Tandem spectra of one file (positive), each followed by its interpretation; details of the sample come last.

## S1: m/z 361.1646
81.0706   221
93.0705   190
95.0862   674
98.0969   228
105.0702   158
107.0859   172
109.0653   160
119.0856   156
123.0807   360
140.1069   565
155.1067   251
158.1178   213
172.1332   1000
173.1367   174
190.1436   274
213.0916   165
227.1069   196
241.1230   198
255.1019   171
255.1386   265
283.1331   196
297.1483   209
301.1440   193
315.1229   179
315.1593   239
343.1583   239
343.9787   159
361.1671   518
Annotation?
C20H25O6+; most likely C20H24O6 as [M+H]+. No structure assigned. Confidence 0.86. Retention time: 377 s.
Peak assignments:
361.1671 C20H25O6+ (precursor)
315.1593 C19H23O4+ (loss of CH2O2)
315.1229 C18H19O5+ (loss of C2H6O)
301.1440 C18H21O4+ (loss of C2H4O2)
283.1331 C18H19O3+ (loss of C2H6O3)
255.1386 C17H19O2+
255.1019 C16H15O3+
241.1230 C16H17O2+
227.1069 C15H15O2+
213.0916 C14H13O2+
155.1067 C9H15O2+
119.0856 C9H11+
109.0653 C7H9O+
107.0859 C8H11+
105.0702 C8H9+
95.0862 C7H11+
93.0705 C7H9+
81.0706 C6H9+

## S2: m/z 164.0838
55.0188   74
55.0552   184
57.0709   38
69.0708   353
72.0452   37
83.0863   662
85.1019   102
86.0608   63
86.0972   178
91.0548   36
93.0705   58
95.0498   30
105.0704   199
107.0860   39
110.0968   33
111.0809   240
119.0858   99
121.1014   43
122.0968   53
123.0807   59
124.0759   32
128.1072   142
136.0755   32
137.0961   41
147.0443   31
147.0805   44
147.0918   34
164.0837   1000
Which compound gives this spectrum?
Losses from the precursor: HCl to 128.1072. Small ions: 128.1072 C7H14NO+, 119.0858 C9H11+, 111.0809 C7H11O+, 107.0860 C8H11+, 105.0704 C8H9+, 93.0705 C7H9+, 91.0548 C7H7+, 86.0972 C5H12N+, 86.0608 C4H8NO+, 85.1019 C6H13+, 83.0863 C6H11+, 72.0452 C3H6NO+. Possible markers: 86.0972 (leucine or isoleucine immonium). Retention time: 377 s.

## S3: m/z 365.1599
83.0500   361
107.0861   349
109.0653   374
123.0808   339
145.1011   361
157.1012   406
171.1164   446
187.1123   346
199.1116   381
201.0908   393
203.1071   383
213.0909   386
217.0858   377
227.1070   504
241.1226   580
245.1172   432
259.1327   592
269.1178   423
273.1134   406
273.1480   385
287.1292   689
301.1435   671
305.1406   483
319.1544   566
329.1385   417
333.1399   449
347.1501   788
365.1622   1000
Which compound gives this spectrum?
C19H25O7+; most likely C19H24O7 as [M+H]+. No structure assigned. Confidence 0.86. Retention time: 378 s.
Peak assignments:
365.1622 C19H25O7+ (precursor)
347.1501 C19H23O6+ (loss of H2O)
329.1385 C19H21O5+ (loss of 2 H2O)
319.1544 C18H23O5+ (loss of CH2O2)
301.1435 C18H21O4+ (loss of CH2O2 + H2O)
287.1292 C17H19O4+ (loss of C2H6O3)
273.1134 C16H17O4+ (loss of C3H8O3)
269.1178 C17H17O3+ (loss of C2H8O4)
245.1172 C15H17O3+
241.1226 C16H17O2+
227.1070 C15H15O2+
217.0858 C13H13O3+
213.0909 C14H13O2+
203.1071 C13H15O2+
201.0908 C13H13O2+
199.1116 C14H15O+
187.1123 C13H15O+
171.1164 C13H15+
157.1012 C12H13+
145.1011 C11H13+
109.0653 C7H9O+
107.0861 C8H11+
83.0500 C5H7O+

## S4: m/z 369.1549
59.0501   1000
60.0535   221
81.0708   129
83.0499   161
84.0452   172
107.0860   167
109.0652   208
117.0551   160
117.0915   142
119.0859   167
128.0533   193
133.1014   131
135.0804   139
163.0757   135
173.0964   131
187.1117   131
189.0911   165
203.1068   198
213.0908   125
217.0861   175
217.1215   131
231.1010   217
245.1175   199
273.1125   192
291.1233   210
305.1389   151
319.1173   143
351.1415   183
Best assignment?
C18H25O8+; most likely C18H24O8 as [M+H]+. No structure assigned. Confidence 0.90. Retention time: 379 s.
Peak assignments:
305.1389 C17H21O5+ (loss of CH2O2 + H2O)
291.1233 C16H19O5+ (loss of C2H6O3)
273.1125 C16H17O4+ (loss of C2H8O4)
245.1175 C15H17O3+
217.0861 C13H13O3+
203.1068 C13H15O2+
189.0911 C12H13O2+
187.1117 C13H15O+
173.0964 C12H13O+
163.0757 C10H11O2+
135.0804 C9H11O+
119.0859 C9H11+
117.0915 C6H13O2+
117.0551 C5H9O3+
109.0652 C7H9O+
107.0860 C8H11+
83.0499 C5H7O+
81.0708 C6H9+
59.0501 C3H7O+

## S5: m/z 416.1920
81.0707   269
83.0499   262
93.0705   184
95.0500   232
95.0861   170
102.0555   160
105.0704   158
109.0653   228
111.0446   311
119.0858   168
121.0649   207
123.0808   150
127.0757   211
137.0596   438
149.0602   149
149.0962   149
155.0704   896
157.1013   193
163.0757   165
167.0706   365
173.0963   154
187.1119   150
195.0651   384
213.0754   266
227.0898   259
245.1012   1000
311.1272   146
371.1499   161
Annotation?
C19H30NO9+; most likely C19H26O9 as [M+NH4]+. No structure assigned. Confidence 0.78. Retention time: 380 s.
Peak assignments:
195.0651 C10H11O4+
187.1119 C13H15O+
173.0963 C12H13O+
167.0706 C9H11O3+
163.0757 C10H11O2+
157.1013 C12H13+
155.0704 C8H11O3+
149.0962 C10H13O+
149.0602 C9H9O2+
137.0596 C8H9O2+
127.0757 C7H11O2+
121.0649 C8H9O+
119.0858 C9H11+
111.0446 C6H7O2+
109.0653 C7H9O+
105.0704 C8H9+
95.0861 C7H11+
95.0500 C6H7O+
93.0705 C7H9+
83.0499 C5H7O+
81.0707 C6H9+

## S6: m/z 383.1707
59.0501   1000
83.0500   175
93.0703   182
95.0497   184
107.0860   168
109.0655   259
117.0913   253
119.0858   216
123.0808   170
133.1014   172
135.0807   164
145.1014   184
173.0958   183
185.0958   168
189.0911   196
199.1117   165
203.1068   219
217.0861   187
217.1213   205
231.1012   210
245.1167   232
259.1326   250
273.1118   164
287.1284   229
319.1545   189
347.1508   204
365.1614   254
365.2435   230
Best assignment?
C19H27O8+; most likely C19H26O8 as [M+H]+. No structure assigned. Confidence 0.88. Retention time: 385 s.
Peak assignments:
365.1614 C19H25O7+ (loss of H2O)
347.1508 C19H23O6+ (loss of 2 H2O)
319.1545 C18H23O5+ (loss of CH2O2 + H2O)
287.1284 C17H19O4+ (loss of C2H8O4)
217.0861 C13H13O3+
203.1068 C13H15O2+
199.1117 C14H15O+
189.0911 C12H13O2+
185.0958 C13H13O+
173.0958 C12H13O+
145.1014 C11H13+
135.0807 C9H11O+
119.0858 C9H11+
117.0913 C6H13O2+
109.0655 C7H9O+
107.0860 C8H11+
95.0497 C6H7O+
93.0703 C7H9+
83.0500 C5H7O+
59.0501 C3H7O+

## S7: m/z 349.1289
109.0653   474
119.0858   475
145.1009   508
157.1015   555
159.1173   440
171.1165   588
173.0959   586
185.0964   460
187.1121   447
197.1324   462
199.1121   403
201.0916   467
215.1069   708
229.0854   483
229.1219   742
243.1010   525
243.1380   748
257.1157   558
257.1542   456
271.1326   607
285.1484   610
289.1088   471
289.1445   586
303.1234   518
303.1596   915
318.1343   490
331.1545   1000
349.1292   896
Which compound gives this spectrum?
Best ion formula, uncertain: C18H21O7+. Confidence 0.75. Retention time: 386 s.
Peak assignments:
349.1292 C18H21O7+ (precursor)
303.1234 C17H19O5+ (loss of CH2O2)
289.1088 C16H17O5+ (loss of C2H4O2)
243.1380 C16H19O2+
215.1069 C14H15O2+
201.0916 C13H13O2+
199.1121 C14H15O+
197.1324 C15H17+
187.1121 C13H15O+
185.0964 C13H13O+
173.0959 C12H13O+
171.1165 C13H15+
159.1173 C12H15+
157.1015 C12H13+
145.1009 C11H13+
119.0858 C9H11+
109.0653 C7H9O+

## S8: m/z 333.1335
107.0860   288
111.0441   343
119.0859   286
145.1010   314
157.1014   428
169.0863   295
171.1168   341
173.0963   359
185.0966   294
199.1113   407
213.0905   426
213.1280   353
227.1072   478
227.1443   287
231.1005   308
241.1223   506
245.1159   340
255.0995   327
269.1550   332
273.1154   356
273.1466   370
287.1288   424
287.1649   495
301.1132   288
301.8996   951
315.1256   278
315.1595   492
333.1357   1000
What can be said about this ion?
Ion formula C18H21O6+; adduct and structure open. Possibly formed in the source. Confidence 0.98. Retention time: 387 s.
Peak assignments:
333.1357 C18H21O6+ (precursor)
287.1288 C17H19O4+ (loss of CH2O2)
241.1223 C16H17O2+ (loss of C2H4O4)
227.1443 C16H19O+
227.1072 C15H15O2+
213.1280 C15H17O+
185.0966 C13H13O+
173.0963 C12H13O+
171.1168 C13H15+
169.0863 C9H13O3+
157.1014 C12H13+
145.1010 C11H13+
119.0859 C9H11+
111.0441 C6H7O2+
107.0860 C8H11+

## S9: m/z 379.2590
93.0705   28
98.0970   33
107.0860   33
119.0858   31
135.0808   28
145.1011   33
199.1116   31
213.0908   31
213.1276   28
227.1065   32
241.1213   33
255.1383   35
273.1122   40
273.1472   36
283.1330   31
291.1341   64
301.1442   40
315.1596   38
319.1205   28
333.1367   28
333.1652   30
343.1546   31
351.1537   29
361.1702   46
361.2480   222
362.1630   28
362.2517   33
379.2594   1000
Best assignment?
Best ion formula, uncertain: C21H35N2O4+. Retention time: 387 s.

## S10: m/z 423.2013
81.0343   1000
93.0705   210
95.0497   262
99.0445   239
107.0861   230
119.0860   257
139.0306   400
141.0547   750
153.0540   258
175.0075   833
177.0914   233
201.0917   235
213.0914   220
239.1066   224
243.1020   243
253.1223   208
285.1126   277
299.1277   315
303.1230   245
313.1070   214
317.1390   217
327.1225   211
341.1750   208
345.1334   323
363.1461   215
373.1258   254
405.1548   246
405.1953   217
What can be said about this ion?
C22H31O8+; most likely C22H30O8 as [M+H]+. No structure assigned. Confidence 0.80. Retention time: 388 s.
Peak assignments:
363.1461 C19H23O7+ (loss of C3H8O)
345.1334 C19H21O6+ (loss of C3H10O2)
341.1750 C21H25O4+ (loss of CH6O4)
317.1390 C18H21O5+
303.1230 C17H19O5+
243.1020 C15H15O3+
213.0914 C14H13O2+
201.0917 C13H13O2+
177.0914 C11H13O2+
141.0547 C7H9O3+
119.0860 C9H11+
107.0861 C8H11+
99.0445 C5H7O2+
95.0497 C6H7O+
93.0705 C7H9+
81.0343 C5H5O+

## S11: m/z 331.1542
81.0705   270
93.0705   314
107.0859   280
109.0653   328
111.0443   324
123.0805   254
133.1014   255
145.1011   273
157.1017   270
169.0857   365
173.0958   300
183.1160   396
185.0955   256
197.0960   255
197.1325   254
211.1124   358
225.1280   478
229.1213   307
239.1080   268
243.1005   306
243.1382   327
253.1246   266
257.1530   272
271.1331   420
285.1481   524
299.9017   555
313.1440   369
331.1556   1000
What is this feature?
C19H23O5+; most likely C19H22O5 as [M+H]+. No structure assigned. Confidence 0.83. Retention time: 388 s.
Peak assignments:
331.1556 C19H23O5+ (precursor)
313.1440 C19H21O4+ (loss of H2O)
271.1331 C17H19O3+ (loss of C2H4O2)
243.1382 C16H19O2+ (loss of C3H4O3)
239.1080 C16H15O2+ (loss of C3H8O3)
225.1280 C16H17O+
211.1124 C15H15O+
197.1325 C15H17+
197.0960 C14H13O+
173.0958 C12H13O+
169.0857 C9H13O3+
157.1017 C12H13+
145.1011 C11H13+
111.0443 C6H7O2+
109.0653 C7H9O+
107.0859 C8H11+
93.0705 C7H9+
81.0705 C6H9+

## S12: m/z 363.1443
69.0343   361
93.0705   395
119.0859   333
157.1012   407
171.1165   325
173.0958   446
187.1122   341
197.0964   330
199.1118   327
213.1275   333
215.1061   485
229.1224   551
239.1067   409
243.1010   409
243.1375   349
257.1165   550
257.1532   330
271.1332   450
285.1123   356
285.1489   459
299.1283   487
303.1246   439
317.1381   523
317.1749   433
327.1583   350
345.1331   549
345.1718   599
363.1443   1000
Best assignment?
C19H23O7+; most likely C19H22O7 as [M+H]+. No structure assigned. Confidence 0.86. Retention time: 388 s.
Possible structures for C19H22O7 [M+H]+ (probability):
0.14 Nagilactone C, CC(C)c1oc(=O)cc2c1C(O)C1OC(=O)C3(C)C(O)C4OC4C2(C)C13
0.04 CC1C(=O)OC2CC34C5OC(=O)C3(OC3OC(=O)C(C)C34C(C)C5C)C21
0.82 other
Peak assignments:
363.1443 C19H23O7+ (precursor)
345.1331 C19H21O6+ (loss of H2O)
303.1246 C17H19O5+ (loss of C2H4O2)
299.1283 C18H19O4+ (loss of CH2O2 + H2O)
285.1489 C18H21O3+ (loss of CH2O4)
285.1123 C17H17O4+ (loss of C2H6O3)
271.1332 C17H19O3+ (loss of C2H4O4)
239.1067 C16H15O2+
229.1224 C15H17O2+
213.1275 C15H17O+
199.1118 C14H15O+
197.0964 C14H13O+
187.1122 C13H15O+
173.0958 C12H13O+
171.1165 C13H15+
157.1012 C12H13+
119.0859 C9H11+
93.0705 C7H9+
69.0343 C4H5O+

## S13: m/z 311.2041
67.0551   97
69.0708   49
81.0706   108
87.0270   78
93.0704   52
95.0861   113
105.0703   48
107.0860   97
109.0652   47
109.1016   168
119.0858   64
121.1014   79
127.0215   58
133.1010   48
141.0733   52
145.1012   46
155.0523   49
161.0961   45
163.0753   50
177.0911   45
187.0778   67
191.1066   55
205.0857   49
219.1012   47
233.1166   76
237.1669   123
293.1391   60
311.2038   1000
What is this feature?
Small ions: 119.0858 C9H11+, 109.1016 C8H13+, 109.0652 C7H9O+, 107.0860 C8H11+, 105.0703 C8H9+, 95.0861 C7H11+, 93.0704 C7H9+, 81.0706 C6H9+. Retention time: 389 s.

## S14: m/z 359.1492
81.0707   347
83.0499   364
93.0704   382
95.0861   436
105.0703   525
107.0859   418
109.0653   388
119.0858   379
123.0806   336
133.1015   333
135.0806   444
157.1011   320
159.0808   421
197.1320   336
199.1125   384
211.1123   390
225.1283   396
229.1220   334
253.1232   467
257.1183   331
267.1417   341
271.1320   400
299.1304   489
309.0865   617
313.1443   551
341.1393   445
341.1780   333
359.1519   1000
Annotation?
C20H23O6+; most likely C20H22O6 as [M+H]+. No structure assigned. Confidence 0.78. Retention time: 391 s.
Peak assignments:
359.1519 C20H23O6+ (precursor)
341.1393 C20H21O5+ (loss of H2O)
313.1443 C19H21O4+ (loss of CH2O2)
257.1183 C16H17O3+
253.1232 C17H17O2+
225.1283 C16H17O+
211.1123 C15H15O+
199.1125 C14H15O+
159.0808 C11H11O+
157.1011 C12H13+
135.0806 C9H11O+
119.0858 C9H11+
109.0653 C7H9O+
107.0859 C8H11+
105.0703 C8H9+
95.0861 C7H11+
93.0704 C7H9+
83.0499 C5H7O+
81.0707 C6H9+

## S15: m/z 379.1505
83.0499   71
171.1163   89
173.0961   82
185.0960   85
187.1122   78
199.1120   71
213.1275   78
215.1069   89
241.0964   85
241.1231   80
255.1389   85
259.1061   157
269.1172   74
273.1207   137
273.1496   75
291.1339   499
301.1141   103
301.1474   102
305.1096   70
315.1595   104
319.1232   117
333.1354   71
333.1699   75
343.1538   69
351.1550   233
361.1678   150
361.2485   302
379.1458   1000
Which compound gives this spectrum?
Small ions: 83.0499 C5H7O+. Retention time: 391 s.

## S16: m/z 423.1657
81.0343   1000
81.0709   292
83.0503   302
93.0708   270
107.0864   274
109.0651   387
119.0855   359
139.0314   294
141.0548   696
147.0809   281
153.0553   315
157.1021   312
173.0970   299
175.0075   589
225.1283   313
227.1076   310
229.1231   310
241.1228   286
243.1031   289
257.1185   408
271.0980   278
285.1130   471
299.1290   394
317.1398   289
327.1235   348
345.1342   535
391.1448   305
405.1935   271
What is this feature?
C21H27O9+; most likely C21H26O9 as [M+H]+. No structure assigned. Confidence 0.87. Retention time: 393 s.
Peak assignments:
345.1342 C19H21O6+ (loss of C2H6O3)
327.1235 C19H19O5+ (loss of C2H8O4)
317.1398 C18H21O5+
299.1290 C18H19O4+
285.1130 C17H17O4+
271.0980 C16H15O4+
257.1185 C16H17O3+
243.1031 C15H15O3+
241.1228 C16H17O2+
229.1231 C15H17O2+
227.1076 C15H15O2+
225.1283 C16H17O+
173.0970 C12H13O+
157.1021 C12H13+
153.0553 C8H9O3+
147.0809 C10H11O+
141.0548 C7H9O3+
119.0855 C9H11+
109.0651 C7H9O+
107.0864 C8H11+
93.0708 C7H9+
83.0503 C5H7O+
81.0709 C6H9+
81.0343 C5H5O+

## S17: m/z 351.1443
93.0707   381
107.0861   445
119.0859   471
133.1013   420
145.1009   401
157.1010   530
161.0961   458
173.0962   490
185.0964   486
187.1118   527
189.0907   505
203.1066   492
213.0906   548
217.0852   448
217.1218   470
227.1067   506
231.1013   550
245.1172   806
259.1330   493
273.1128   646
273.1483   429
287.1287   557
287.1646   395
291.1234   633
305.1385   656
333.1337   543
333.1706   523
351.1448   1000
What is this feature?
C18H23O7+; most likely C18H22O7 as [M+H]+. No structure assigned. Confidence 0.90. Retention time: 395 s.
Peak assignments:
351.1448 C18H23O7+ (precursor)
333.1337 C18H21O6+ (loss of H2O)
305.1385 C17H21O5+ (loss of CH2O2)
291.1234 C16H19O5+ (loss of C2H4O2)
287.1287 C17H19O4+ (loss of CH2O2 + H2O)
273.1128 C16H17O4+ (loss of C2H6O3)
259.1330 C16H19O3+ (loss of C2H4O4)
245.1172 C15H17O3+
227.1067 C15H15O2+
203.1066 C13H15O2+
189.0907 C12H13O2+
187.1118 C13H15O+
185.0964 C13H13O+
173.0962 C12H13O+
161.0961 C11H13O+
157.1010 C12H13+
145.1009 C11H13+
119.0859 C9H11+
107.0861 C8H11+
93.0707 C7H9+

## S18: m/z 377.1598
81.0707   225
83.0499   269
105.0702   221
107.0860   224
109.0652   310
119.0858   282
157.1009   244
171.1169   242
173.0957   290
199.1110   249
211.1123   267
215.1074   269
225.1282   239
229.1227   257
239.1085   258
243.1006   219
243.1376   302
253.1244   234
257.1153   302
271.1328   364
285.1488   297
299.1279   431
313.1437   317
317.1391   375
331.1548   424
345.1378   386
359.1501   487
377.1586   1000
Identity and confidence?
C20H25O7+; most likely C20H24O7 as [M+H]+. No structure assigned. Confidence 0.83. Retention time: 395 s.
Possible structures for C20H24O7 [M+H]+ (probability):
0.06 Shinjudilactone, CC1=CC(=O)C(O)C2(C)C1CC1OC(=O)CC3C(C)C4(O)C(=O)OCC13C42
0.04 CC1C(=O)OC2CC34C5CC(C(C)(C)C)C36C=COC6OC4(C(=O)O5)C21O
0.03 CC1C(=O)OC2CC34C5CC(C(C)(C)C)C36CC(=O)OC6OC4(C(=O)O5)C21
0.87 other
Peak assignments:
377.1586 C20H25O7+ (precursor)
359.1501 C20H23O6+ (loss of H2O)
331.1548 C19H23O5+ (loss of CH2O2)
317.1391 C18H21O5+ (loss of C2H4O2)
313.1437 C19H21O4+ (loss of CH2O2 + H2O)
299.1279 C18H19O4+ (loss of C2H6O3)
285.1488 C18H21O3+ (loss of C2H4O4)
271.1328 C17H19O3+
229.1227 C15H17O2+
225.1282 C16H17O+
215.1074 C14H15O2+
211.1123 C15H15O+
173.0957 C12H13O+
171.1169 C13H15+
157.1009 C12H13+
119.0858 C9H11+
109.0652 C7H9O+
107.0860 C8H11+
105.0702 C8H9+
83.0499 C5H7O+
81.0707 C6H9+

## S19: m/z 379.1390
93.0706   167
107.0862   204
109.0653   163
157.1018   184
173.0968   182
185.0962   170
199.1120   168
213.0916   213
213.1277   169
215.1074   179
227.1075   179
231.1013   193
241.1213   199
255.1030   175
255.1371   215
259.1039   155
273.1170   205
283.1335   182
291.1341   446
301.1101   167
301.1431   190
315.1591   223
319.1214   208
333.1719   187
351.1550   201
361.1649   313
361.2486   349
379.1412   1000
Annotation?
Best ion formula, uncertain: C19H23O8+. Confidence 0.52. Retention time: 397 s.
Peak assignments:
379.1412 C19H23O8+ (precursor)
283.1335 C18H19O3+ (loss of CH4O5)
255.1030 C16H15O3+
231.1013 C14H15O3+
227.1075 C15H15O2+
215.1074 C14H15O2+
213.1277 C15H17O+
213.0916 C14H13O2+
199.1120 C14H15O+
185.0962 C13H13O+
173.0968 C12H13O+
157.1018 C12H13+
109.0653 C7H9O+
107.0862 C8H11+
93.0706 C7H9+

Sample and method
Listed for the study as a whole: Synechococcus, environmental samples
Mass spectrometer: Q Exactive
Material: marine DOM
Method: Neg mode, MS1
Project: Dissolved organic matter and algal extract Interlab Study 2021
